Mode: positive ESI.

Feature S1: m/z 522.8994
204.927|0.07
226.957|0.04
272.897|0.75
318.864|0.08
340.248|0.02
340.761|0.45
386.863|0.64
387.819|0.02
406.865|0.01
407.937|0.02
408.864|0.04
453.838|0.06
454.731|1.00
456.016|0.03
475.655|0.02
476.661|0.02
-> Reads as inorganic or metal-containing ion. Estimated probability 0.65. Elutes at 1.3 min.

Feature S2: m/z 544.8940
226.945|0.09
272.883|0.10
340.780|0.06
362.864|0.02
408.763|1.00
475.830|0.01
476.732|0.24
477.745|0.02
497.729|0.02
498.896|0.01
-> Reads as inorganic or metal-containing ion. Estimated probability 0.65. Elutes at 1.5 min.

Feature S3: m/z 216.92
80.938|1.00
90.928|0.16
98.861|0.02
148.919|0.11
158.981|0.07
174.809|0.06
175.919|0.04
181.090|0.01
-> Reads as inorganic or metal-containing ion. Estimated probability 0.65. Elutes at 1.6 min.

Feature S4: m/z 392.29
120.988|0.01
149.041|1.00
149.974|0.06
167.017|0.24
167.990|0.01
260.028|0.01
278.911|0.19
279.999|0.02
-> Reads as siloxane background ion. Estimated probability 0.95. Elutes at 1.6 min.

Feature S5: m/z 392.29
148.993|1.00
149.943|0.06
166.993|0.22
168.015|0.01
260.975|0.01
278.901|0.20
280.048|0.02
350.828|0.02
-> Reads as siloxane background ion. This scan alone may not settle the call. Estimated probability 0.93. Elutes at 2.6 min.

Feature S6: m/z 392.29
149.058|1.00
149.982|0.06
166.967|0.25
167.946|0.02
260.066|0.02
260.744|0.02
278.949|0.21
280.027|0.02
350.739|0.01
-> Reads as siloxane background ion. This scan alone may not settle the call. Estimated probability 0.93. Elutes at 3.4 min.

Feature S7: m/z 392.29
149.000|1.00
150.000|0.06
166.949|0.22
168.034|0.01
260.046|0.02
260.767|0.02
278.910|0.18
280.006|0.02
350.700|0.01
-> Reads as siloxane background ion. This scan alone may not settle the call. Estimated probability 0.93. Elutes at 3.9 min.

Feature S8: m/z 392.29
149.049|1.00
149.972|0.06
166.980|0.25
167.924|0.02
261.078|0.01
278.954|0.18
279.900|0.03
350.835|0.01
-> Reads as siloxane background ion. This scan alone may not settle the call. Estimated probability 0.93. Elutes at 4.9 min.

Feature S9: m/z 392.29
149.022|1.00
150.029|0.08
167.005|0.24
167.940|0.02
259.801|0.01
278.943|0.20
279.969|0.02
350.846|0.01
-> Reads as siloxane background ion. This scan alone may not settle the call. Estimated probability 0.93. Elutes at 5.3 min.

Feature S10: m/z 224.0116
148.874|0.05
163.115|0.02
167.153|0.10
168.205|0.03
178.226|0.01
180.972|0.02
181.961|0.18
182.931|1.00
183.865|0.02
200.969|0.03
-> Reads as inorganic or metal-containing ion. Estimated probability 0.65. Elutes at 11.4 min.

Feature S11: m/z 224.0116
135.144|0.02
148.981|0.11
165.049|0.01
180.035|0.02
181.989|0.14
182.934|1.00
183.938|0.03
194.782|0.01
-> Reads as inorganic or metal-containing ion. Estimated probability 0.65. Elutes at 17.5 min.

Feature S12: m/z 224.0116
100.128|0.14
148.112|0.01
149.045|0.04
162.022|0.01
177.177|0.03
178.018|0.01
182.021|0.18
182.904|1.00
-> Reads as inorganic or metal-containing ion. This scan alone may not settle the call. Estimated probability 0.78. Elutes at 18.7 min.

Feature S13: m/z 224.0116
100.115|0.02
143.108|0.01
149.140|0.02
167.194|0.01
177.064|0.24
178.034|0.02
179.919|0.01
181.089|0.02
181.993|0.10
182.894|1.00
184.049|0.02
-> Reads as inorganic or metal-containing ion. This scan alone may not settle the call. Estimated probability 0.63. Elutes at 19.4 min.

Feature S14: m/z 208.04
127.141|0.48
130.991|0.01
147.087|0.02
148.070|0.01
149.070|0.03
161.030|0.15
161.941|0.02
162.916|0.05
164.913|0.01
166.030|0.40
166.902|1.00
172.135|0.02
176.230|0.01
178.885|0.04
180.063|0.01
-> Reads as inorganic or metal-containing ion. This scan alone may not settle the call. Estimated probability 0.78. Elutes at 21.7 min.

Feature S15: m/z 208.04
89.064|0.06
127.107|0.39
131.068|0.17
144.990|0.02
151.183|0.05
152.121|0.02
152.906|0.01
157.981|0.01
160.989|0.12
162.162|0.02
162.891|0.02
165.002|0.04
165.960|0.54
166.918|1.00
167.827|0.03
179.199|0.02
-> Reads as inorganic or metal-containing ion. This scan alone may not settle the call. Estimated probability 0.78. Elutes at 22.6 min.

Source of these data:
Organism or sample type: Thalassiosira pseudonana
Acquired on: Thermo Scientific LTQ FT Ultra
Sample metadata: extract: 90:10 water:acetonitrile; method: reverse phase LC, LTQ FT Ultra, ESI positive
Data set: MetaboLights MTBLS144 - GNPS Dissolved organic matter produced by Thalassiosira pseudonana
Tags: Thalassiosira pseudonana
